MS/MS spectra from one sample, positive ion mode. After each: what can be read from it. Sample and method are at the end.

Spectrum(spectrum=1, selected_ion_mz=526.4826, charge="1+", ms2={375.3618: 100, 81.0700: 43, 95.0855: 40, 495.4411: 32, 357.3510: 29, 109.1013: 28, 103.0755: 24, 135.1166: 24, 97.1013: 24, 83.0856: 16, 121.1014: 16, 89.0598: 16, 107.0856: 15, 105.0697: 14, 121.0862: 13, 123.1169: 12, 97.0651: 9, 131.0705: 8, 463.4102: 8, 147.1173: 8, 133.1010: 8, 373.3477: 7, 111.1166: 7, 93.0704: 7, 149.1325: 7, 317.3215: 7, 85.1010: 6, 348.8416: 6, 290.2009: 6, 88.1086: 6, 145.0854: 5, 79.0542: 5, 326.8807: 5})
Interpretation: Mass differences fit CH5N to 495.4411. Ranked ion formulas (unconfirmed): C32H64NO4+, score 0.73. If C32H64NO4+: fragment formulas: 495.4411 C31H59O4+, 149.1325 C11H17+, 147.1173 C11H15+, 145.0854 C7H13O3+, 135.1166 C10H15+, 133.1010 C10H13+, 131.0705 C6H11O3+, 123.1169 C9H15+, 111.1166 C8H15+, 109.1013 C8H13+, 107.0856 C8H11+, 105.0697 C8H9+, 103.0755 C5H11O2+, 97.1013 C7H13+, 97.0651 C6H9O+, 95.0855 C7H11+, 93.0704 C7H9+, 85.1010 C6H13+, 83.0856 C6H11+, 81.0700 C6H9+, 79.0542 C6H7+. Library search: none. Retention 640 s.

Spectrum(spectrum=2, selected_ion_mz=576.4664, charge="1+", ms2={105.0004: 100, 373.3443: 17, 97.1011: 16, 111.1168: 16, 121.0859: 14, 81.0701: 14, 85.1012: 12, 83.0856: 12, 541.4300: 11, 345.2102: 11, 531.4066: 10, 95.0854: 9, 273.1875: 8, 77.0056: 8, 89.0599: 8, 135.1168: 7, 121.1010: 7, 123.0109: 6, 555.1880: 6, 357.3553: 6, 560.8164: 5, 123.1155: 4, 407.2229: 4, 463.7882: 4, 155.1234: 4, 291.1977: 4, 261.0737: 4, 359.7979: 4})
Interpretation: Best ion formula, uncertain: C32H66NO5S+. Retention 628 s.
Peak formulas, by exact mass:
- 77.0056: C2H5OS+
- 81.0701: C6H9+
- 83.0856: C6H11+
- 85.1012: C6H13+
- 95.0854: C7H11+
- 97.1011: C7H13+
- 105.0004: C3H5O2S+
- 111.1168: C8H15+
- 123.0109: C3H7O3S+
- 135.1168: C10H15+
- 273.1875: C15H29O2S+
- 357.3553: C23H49S+
- 531.4066: C30H59O5S+ (C2H7N lost)
- 541.4300: C32H61O4S+ (H2O + NH3 lost)

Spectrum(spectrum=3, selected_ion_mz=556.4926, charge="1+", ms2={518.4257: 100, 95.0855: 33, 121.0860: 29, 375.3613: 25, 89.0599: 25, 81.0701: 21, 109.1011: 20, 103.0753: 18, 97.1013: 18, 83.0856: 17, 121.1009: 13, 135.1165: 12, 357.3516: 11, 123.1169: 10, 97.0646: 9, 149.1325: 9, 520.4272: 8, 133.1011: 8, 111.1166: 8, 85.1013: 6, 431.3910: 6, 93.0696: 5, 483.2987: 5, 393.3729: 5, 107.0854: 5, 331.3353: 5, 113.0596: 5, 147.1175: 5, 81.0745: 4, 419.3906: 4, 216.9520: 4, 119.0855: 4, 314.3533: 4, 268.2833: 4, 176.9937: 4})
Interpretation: Best ion formula, uncertain: C33H66NO5+. Retention 629 s.
Peak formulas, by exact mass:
- 81.0701: C6H9+
- 83.0856: C6H11+
- 85.1013: C6H13+
- 93.0696: C7H9+
- 95.0855: C7H11+
- 97.0646: C6H9O+
- 97.1013: C7H13+
- 103.0753: C5H11O2+
- 107.0854: C8H11+
- 109.1011: C8H13+
- 111.1166: C8H15+
- 113.0596: C6H9O2+
- 119.0855: C9H11+
- 123.1169: C9H15+
- 133.1011: C10H13+
- 135.1165: C10H15+
- 147.1175: C11H15+
- 149.1325: C11H17+
- 393.3729: C26H49O2+

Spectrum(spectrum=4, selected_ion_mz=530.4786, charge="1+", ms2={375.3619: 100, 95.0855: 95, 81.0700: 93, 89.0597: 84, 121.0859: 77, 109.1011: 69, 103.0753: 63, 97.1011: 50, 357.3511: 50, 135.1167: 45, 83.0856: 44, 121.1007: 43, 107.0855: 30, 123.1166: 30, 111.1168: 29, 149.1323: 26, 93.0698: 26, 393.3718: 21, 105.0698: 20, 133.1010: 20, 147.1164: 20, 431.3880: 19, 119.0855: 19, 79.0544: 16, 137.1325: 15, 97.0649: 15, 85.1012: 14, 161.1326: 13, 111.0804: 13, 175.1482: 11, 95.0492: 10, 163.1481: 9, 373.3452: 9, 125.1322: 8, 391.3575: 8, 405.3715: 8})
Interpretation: Ion C31H64NO5+, likely [M+NH4]+ of C31H60O5; structure open. Retention 630 s.
Peak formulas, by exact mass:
- 79.0544: C6H7+
- 81.0700: C6H9+
- 83.0856: C6H11+
- 85.1012: C6H13+
- 93.0698: C7H9+
- 95.0492: C6H7O+
- 95.0855: C7H11+
- 97.0649: C6H9O+
- 97.1011: C7H13+
- 103.0753: C5H11O2+
- 105.0698: C8H9+
- 107.0855: C8H11+
- 109.1011: C8H13+
- 111.0804: C7H11O+
- 111.1168: C8H15+
- 119.0855: C9H11+
- 123.1166: C9H15+
- 125.1322: C9H17+
- 133.1010: C10H13+
- 135.1167: C10H15+
- 137.1325: C10H17+
- 147.1164: C11H15+
- 149.1323: C11H17+
- 161.1326: C12H17+
- 163.1481: C12H19+
- 175.1482: C13H19+
- 431.3880: C29H51O2+ (C2H13NO3 lost)

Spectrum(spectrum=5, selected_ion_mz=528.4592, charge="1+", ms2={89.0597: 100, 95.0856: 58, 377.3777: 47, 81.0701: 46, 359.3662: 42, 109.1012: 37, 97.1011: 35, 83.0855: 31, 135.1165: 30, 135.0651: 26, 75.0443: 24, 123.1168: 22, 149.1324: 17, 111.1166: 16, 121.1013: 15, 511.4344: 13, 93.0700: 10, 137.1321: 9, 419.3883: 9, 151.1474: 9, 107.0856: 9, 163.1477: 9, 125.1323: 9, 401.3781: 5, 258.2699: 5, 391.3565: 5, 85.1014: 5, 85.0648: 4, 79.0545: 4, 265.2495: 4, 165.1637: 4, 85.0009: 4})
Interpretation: Low-mass fragments fit 163.1477 C12H19+, 149.1324 C11H17+, 137.1321 C10H17+, 135.1165 C10H15+, 135.0651 C5H11O4+, 125.1323 C9H17+, 123.1168 C9H15+, 111.1166 C8H15+, 109.1012 C8H13+, 107.0856 C8H11+, 97.1011 C7H13+, 95.0856 C7H11+, 93.0700 C7H9+, 89.0597 C4H9O2+, 83.0855 C6H11+, 81.0701 C6H9+, 75.0443 C3H7O2+. Formula: undetermined. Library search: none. Retention 625 s.

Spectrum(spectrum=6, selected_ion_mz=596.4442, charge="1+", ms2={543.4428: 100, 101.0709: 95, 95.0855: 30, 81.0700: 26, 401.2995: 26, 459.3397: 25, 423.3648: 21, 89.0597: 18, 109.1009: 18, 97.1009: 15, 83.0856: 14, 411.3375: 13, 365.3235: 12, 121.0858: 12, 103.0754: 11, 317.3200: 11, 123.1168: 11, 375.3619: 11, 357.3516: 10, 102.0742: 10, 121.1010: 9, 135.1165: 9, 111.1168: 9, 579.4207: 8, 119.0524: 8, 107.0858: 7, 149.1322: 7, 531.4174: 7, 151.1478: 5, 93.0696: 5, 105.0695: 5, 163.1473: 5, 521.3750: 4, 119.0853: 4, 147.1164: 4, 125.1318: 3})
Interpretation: Low-mass fragments fit 151.1478 C11H19+, 149.1322 C11H17+, 135.1165 C10H15+, 123.1168 C9H15+, 111.1168 C8H15+, 109.1009 C8H13+, 107.0858 C8H11+, 103.0754 C5H11O2+, 101.0709 C4H9N2O+, 97.1009 C7H13+, 95.0855 C7H11+, 93.0696 C7H9+, 89.0597 C4H9O2+, 83.0856 C6H11+, 81.0700 C6H9+. Formula: undetermined. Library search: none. Retention 639 s.

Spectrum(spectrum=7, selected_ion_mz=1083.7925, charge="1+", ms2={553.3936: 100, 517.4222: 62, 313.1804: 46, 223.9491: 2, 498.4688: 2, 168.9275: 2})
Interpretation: Composition C60H116NaO10S2+; not identified further. Another ion of the same compound would help confirm this. Retention 628 s.
Peak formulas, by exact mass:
- 517.4222: C31H58NaO4+

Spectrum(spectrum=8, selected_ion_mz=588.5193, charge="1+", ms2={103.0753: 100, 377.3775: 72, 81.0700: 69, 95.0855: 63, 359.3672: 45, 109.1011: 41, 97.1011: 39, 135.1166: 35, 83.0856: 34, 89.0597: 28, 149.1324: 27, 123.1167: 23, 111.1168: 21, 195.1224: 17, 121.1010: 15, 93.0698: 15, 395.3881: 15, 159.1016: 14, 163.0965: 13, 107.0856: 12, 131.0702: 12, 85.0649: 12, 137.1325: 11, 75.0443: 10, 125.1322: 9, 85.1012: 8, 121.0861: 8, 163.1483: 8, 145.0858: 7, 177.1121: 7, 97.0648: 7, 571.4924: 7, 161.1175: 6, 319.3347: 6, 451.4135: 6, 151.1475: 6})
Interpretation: Ion C34H70NO6+, likely [M+NH4]+ of C34H66O6; structure open. Retention 624 s.
Peak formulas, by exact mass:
- 75.0443: C3H7O2+
- 81.0700: C6H9+
- 83.0856: C6H11+
- 85.0649: C5H9O+
- 85.1012: C6H13+
- 93.0698: C7H9+
- 95.0855: C7H11+
- 97.0648: C6H9O+
- 97.1011: C7H13+
- 103.0753: C5H11O2+
- 107.0856: C8H11+
- 109.1011: C8H13+
- 111.1168: C8H15+
- 123.1167: C9H15+
- 125.1322: C9H17+
- 131.0702: C6H11O3+
- 135.1166: C10H15+
- 137.1325: C10H17+
- 145.0858: C7H13O3+
- 149.1324: C11H17+
- 151.1475: C11H19+
- 159.1016: C8H15O3+
- 161.1175: C8H17O3+
- 163.0965: C7H15O4+
- 163.1483: C12H19+
- 195.1224: C8H19O5+
- 319.3347: C23H43+
- 395.3881: C26H51O2+
- 571.4924: C34H67O6+ (NH3 lost)

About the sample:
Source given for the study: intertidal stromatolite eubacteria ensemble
MS platform: Q Exactive
Preparation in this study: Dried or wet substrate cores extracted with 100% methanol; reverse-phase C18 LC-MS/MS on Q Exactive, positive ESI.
Sample metadata: extract: methanol (100%); time: day 2; setting: Lower of pool; core depth: bottom; material: stromatolite substrate core; method: C18 reverse phase, positive ESI, Q Exactive
Data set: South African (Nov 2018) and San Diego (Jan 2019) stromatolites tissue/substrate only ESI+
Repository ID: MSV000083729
